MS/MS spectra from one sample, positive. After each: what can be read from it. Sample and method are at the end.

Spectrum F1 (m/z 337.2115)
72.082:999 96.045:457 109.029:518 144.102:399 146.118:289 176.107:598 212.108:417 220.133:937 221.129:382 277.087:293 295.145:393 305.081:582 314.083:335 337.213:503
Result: Small ions: 146.118 C7H16NO2+, 144.102 C7H14NO2+, 109.029 C6H5O2+, 96.045 C5H6NO+, 72.082 C4H10N+. Eluted at 10.0 min.

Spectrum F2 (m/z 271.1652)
86.097:298[C5H12N+ (C8H11NO4 lost)] 108.045:290[C6H6NO+ (C7H17NO3 lost)] 151.087:431[C8H11N2O+ (C5H12O3 lost)] 183.081:249 193.097:453[C10H13N2O2+ (C3H10O2 lost)] 197.165:639[C11H21N2O+ (C2H2O3 lost)] 211.076:466 211.109:175[C10H15N2O3+ (C3H8O lost)] 225.105:857 225.160:999[C12H21N2O2+ (CH2O2 lost)] 230.082:191 239.070:198 243.105:166 244.098:178
Result: C13H23N2O4+; most likely C13H22N2O4 as [M+H]+. No structure assigned. Likely class: Carboxylic acids and derivatives. Eluted at 10.1 min.

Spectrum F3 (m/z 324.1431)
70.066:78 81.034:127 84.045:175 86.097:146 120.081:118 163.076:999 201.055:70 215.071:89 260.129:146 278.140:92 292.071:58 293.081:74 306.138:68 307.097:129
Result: Tentative formulas, best first: C16H22NO6+ (score 0.43, explains 65%). Losses from the precursor: CH2O2 + H2O to 260.129. Small ions: 120.081 C8H10N+, 86.097 C5H12N+, 84.045 C4H6NO+, 81.034 C5H5O+, 70.066 C4H8N+. Often a marker: 84.045 (glutamate or glutamine fragment); isomers are possible. Eluted at 10.0 min.

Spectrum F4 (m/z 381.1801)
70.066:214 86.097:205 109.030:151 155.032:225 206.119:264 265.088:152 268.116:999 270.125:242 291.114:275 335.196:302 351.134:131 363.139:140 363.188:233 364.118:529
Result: Small ions: 86.097 C5H12N+, 70.066 C4H8N+. Often a marker: 86.097 (leucine or isoleucine immonium), 70.066 (proline immonium); isomers are possible. Eluted at 10.0 min.

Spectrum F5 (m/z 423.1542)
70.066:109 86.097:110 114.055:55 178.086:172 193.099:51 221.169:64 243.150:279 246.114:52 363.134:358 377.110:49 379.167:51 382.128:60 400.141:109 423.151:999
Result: Losses from the precursor: CO2 to 379.167, C2H4O2 to 363.134. Small ions: 114.055 C5H8NO2+, 86.097 C5H12N+, 70.066 C4H8N+. Often a marker: 86.097 (leucine or isoleucine immonium), 70.066 (proline immonium); isomers are possible. Eluted at 10.0 min.

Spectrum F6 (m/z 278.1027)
70.066:103[C4H8N+] 86.097:118 113.060:254[C6H9O2+ (C8H7NO3 lost)] 120.081:154[C8H10N+ (C6H6O5 lost)] 122.061:111[C7H8NO+ (C7H8O4 lost)] 125.060:314[C7H9O2+ (C7H7NO3 lost)] 126.055:175[C6H8NO2+ (C8H8O3 lost)] 166.086:120[C9H12NO2+ (C5H4O3 lost)] 181.134:198 182.082:999[C9H12NO3+ (C5H4O2 lost)] 232.143:111 236.129:105 260.127:183 278.102:404[C14H16NO5+ precursor]
Result: Tentative composition C14H16NO5+. Eluted at 10.1 min.

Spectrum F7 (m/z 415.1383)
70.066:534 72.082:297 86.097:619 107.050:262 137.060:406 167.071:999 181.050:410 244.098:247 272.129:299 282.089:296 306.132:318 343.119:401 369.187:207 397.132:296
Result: Small ions: 107.050 C7H7O+, 86.097 C5H12N+, 72.082 C4H10N+, 70.066 C4H8N+. Often a marker: 86.097 (leucine or isoleucine immonium), 70.066 (proline immonium); isomers are possible. Eluted at 10.1 min.

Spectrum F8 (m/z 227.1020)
70.066:25 81.034:52[C5H5O+ (C5H10N2O3 lost)] 86.097:999[C5H12N+ (C5H3NO4 lost)] 114.092:90[C6H12NO+ (C4H3NO3 lost)] 154.159:149 171.081:23 182.155:317 191.105:20 199.075:29 199.088:26 199.181:225 209.094:27
Result: Tentative composition C10H15N2O4+. This spectrum alone may not be enough to confirm it. Eluted at 10.1 min.
Ranked candidates for C10H14N2O4 [M+H]+: 0.13 Cyclo(Pro-Glu), O=C(O)CCC1NC(=O)C2CCCN2C1=O; 0.87 other

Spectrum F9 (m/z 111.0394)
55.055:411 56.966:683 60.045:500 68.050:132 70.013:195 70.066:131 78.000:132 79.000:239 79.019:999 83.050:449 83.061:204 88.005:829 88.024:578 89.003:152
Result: Small ions: 60.045 C2H6NO+. Eluted at 10.0 min.

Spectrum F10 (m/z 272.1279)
81.034:130[C5H5O+ (C11H13NO2 lost)] 86.097:125[C5H12N+ (C11H6O3 lost)] 108.045:306[C6H6NO+ (C10H12O2 lost)] 119.049:101[C8H7O+ (C8H11NO2 lost)] 198.091:139[C13H12NO+ (C3H6O2 lost)] 212.074:115 226.087:184[C14H12NO2+ (C2H6O lost)] 226.107:270 230.081:282 244.097:278[C14H14NO3+ (C2H4 lost)] 244.132:100 254.078:492 254.104:223 272.128:999[C16H18NO3+ precursor]
Result: C16H18NO3+; most likely C16H17NO3 as [M+H]+. No structure assigned. Eluted at 10.1 min.

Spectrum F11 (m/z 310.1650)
86.097:999[C5H12N+] 132.102:499[C6H14NO2+ (C10H10O3 lost)] 137.060:735[C8H9O2+ (C8H15NO3 lost)] 152.107:212[C9H14NO+ (C7H10O4 lost)] 166.123:349[C10H16NO+ (C6H8O4 lost)] 197.098:220[C14H13O+ (C2H11NO4 lost)] 212.080:259 240.073:249 254.089:240 264.123:212 268.069:253 282.084:585 283.168:568 292.117:226
Result: Tentative composition C16H24NO5+. Eluted at 10.1 min.

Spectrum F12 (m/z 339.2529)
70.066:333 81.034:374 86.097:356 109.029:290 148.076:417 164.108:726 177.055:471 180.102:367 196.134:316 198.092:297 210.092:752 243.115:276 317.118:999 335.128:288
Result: Small ions: 109.029 C6H5O2+, 86.097 C5H12N+, 81.034 C5H5O+, 70.066 C4H8N+. Often a marker: 86.097 (leucine or isoleucine immonium), 70.066 (proline immonium); isomers are possible. Eluted at 10.0 min.

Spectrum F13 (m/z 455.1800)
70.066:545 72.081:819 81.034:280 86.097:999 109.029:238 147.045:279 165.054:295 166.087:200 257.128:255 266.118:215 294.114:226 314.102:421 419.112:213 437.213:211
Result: Small ions: 109.029 C6H5O2+, 86.097 C5H12N+, 81.034 C5H5O+, 72.081 C4H10N+, 70.066 C4H8N+. Often a marker: 86.097 (leucine or isoleucine immonium), 70.066 (proline immonium); isomers are possible. Eluted at 9.9 min.

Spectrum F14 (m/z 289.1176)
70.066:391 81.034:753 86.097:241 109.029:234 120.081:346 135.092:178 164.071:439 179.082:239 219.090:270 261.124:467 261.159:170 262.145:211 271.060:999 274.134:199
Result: Losses from the precursor: CO to 261.124. Small ions: 135.092 C8H11N2+, 120.081 C8H10N+, 109.029 C6H5O2+, 86.097 C5H12N+, 81.034 C5H5O+. Often a marker: 120.081 (phenylalanine immonium), 86.097 (leucine or isoleucine immonium); isomers are possible. Eluted at 10.1 min.

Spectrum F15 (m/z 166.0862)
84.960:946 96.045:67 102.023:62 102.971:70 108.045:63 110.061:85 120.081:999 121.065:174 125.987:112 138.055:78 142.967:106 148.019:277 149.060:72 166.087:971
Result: C9H12NO2+; most likely C9H11NO2 as [M+H]+. No structure assigned. Eluted at 10.1 min.

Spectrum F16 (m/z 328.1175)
81.034:61[C5H5O+] 86.097:79 125.024:69[C6H5O3+] 147.045:999[C9H7O2+ (C9H11NO3 lost)] 165.103:300 182.079:60 183.114:178 210.113:112 222.055:105[C14H8NO2+ (C4H10O3 lost)] 282.112:86 282.154:140 300.165:132 310.153:150 328.118:216[C18H18NO5+ precursor]
Result: [M+H]+ of C18H17NO5; a weak lead is N-Coumaroyltyrosine, O=C(C=Cc1ccc(O)cc1)NC(Cc1ccc(O)cc1)C(=O)O or something close to it. Eluted at 10.1 min.
Ranked candidates for C18H17NO5 [M+H]+: 0.14 N-Coumaroyltyrosine, O=C(C=Cc1ccc(O)cc1)NC(Cc1ccc(O)cc1)C(=O)O; 0.86 other

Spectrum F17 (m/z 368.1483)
70.066:91[C4H8N+] 72.081:27 86.097:51[C5H12N+] 134.061:66[C8H8NO+] 144.102:588[C7H14NO2+] 188.107:34 197.129:93 211.095:39 228.103:50[C14H14NO2+ (C7H8O3 lost)] 257.056:42 305.115:97 322.145:999[C20H20NO3+ (CH2O2 lost)] 323.147:31 368.150:50[C21H22NO5+ precursor]
Result: Tentative composition C21H22NO5+. Eluted at 10.0 min.

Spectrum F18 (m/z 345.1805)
70.066:330[C4H8N+] 81.034:136[C5H5O+] 86.097:322[C5H12N+] 112.076:195[C6H10NO+] 164.071:171[C9H10NO2+ (C10H15NO2 lost)] 177.079:297[C10H11NO2+•] 213.124:170[C10H17N2O3+ (C9H8O lost)] 259.142:171 277.119:162[C14H17N2O4+ (C5H8 lost)] 285.160:134 299.109:292 300.122:140 317.118:999 335.127:278
Result: Tentative composition C19H25N2O4+. This spectrum alone may not be enough to confirm it. Eluted at 10.1 min.

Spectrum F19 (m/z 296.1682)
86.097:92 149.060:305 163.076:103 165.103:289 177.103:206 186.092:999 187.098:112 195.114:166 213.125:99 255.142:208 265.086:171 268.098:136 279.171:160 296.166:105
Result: Small ions: 86.097 C5H12N+. Eluted at 10.0 min.

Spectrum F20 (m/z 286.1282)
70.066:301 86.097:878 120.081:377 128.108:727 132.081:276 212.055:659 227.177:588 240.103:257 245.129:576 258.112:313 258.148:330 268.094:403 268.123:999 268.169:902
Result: Tentative composition C13H20NO6+. Eluted at 10.0 min.

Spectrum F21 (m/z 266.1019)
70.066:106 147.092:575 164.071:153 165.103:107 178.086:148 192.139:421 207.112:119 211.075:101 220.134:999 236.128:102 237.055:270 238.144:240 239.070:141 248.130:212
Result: Tentative composition C13H16NO5+. This ion alone may not settle the call. Much of the strong signal is not assigned to this ion. Eluted at 10.0 min.

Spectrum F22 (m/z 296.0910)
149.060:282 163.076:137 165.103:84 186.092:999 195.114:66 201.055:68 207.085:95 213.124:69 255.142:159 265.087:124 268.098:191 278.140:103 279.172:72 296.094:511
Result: Tentative formulas, best first: C17H14NO4+ (score 0.45, explains 48%). Losses from the precursor: CO to 268.098. Small ions: 165.103 C9H13N2O+. Eluted at 10.0 min.

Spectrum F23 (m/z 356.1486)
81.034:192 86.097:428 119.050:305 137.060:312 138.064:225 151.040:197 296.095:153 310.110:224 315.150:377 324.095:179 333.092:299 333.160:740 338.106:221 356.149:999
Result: Small ions: 86.097 C5H12N+, 81.034 C5H5O+. Often a marker: 86.097 (leucine or isoleucine immonium); isomers are possible. Eluted at 10.0 min.

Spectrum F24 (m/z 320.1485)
70.066:418[C4H8N+] 81.034:206[C5H5O+] 86.097:256[C5H12N+] 120.081:309[C8H10N+] 131.050:411[C9H7O+ (C8H15NO4 lost)] 163.076:220[C10H11O2+ (C7H11NO3 lost)] 172.076:531[C11H10NO+ (C6H12O4 lost)] 206.081:351[C11H12NO3+ (C6H10O2 lost)] 246.023:284 261.161:460 274.107:781 274.144:397[C16H20NO3+ (CH2O2 lost)] 302.102:999 302.141:269[C17H20NO4+ (H2O lost)]
Result: Tentative composition C17H22NO5+. This ion alone may not settle the call. Eluted at 10.0 min.

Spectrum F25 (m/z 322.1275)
70.066:302[C4H8N+] 86.097:69[C5H12N+] 107.050:66[C7H7O+] 119.050:999[C8H7O+] 134.061:133[C8H8NO+ (C8H12O5 lost)] 151.040:78[C8H7O3+ (C8H13NO3 lost)] 165.056:74[C9H9O3+ (C7H11NO3 lost)] 177.054:73 188.108:84[C12H14NO+ (C4H6O5 lost)] 208.061:596[C10H10NO4+ (C6H10O2 lost)] 228.105:91 248.128:96[C14H18NO3+ (C2H2O3 lost)] 276.124:140[C15H18NO4+ (CH2O2 lost)] 304.118:89
Result: C16H20NO6+; most likely C16H19NO6 as [M+H]+. No structure assigned. Eluted at 10.0 min.

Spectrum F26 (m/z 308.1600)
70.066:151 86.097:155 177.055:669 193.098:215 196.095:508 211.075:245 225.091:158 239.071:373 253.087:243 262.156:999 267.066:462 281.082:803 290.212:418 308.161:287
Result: Losses from the precursor: CH2O2 to 262.156. Small ions: 86.097 C5H12N+, 70.066 C4H8N+. Often a marker: 86.097 (leucine or isoleucine immonium), 70.066 (proline immonium); isomers are possible. Eluted at 10.0 min.

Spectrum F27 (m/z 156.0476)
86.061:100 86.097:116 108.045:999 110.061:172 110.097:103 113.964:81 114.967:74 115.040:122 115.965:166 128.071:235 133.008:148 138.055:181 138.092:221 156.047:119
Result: C7H10NOS+; most likely C7H9NOS as [M+H]+. No structure assigned. Eluted at 10.1 min.

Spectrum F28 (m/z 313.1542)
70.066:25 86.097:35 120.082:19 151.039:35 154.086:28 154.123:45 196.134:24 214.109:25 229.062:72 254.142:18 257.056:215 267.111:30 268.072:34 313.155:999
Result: Composition C18H21N2O3+; not identified further. This scan alone may not settle the call. Eluted at 10.0 min.

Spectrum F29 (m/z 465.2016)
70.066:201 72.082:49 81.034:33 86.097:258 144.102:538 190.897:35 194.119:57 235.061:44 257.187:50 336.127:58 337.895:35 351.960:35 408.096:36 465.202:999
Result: Tentative formulas, best first: C26H29N2O6+ (score 0.79, explains 76%); C18H33N4O8S+ (score 0.10, explains 76%). If right, neutral C26H28N2O6, [M+H]+. Under C26H29N2O6+: fragments: 235.061 C12H11O5+, 194.119 C11H16NO2+, 144.102 C7H14NO2+, 86.097 C5H12N+, 81.034 C5H5O+, 72.082 C4H10N+, 70.066 C4H8N+. Eluted at 9.9 min.

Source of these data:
Source given for the study: cereal vinegar sediment (food)
Acquired on: Q Exactive HF-X
Material: cereal vinegar sediment
Method: positive mode, HSS T3, Q Exactive HF-X
Extract: 80% methanol
Data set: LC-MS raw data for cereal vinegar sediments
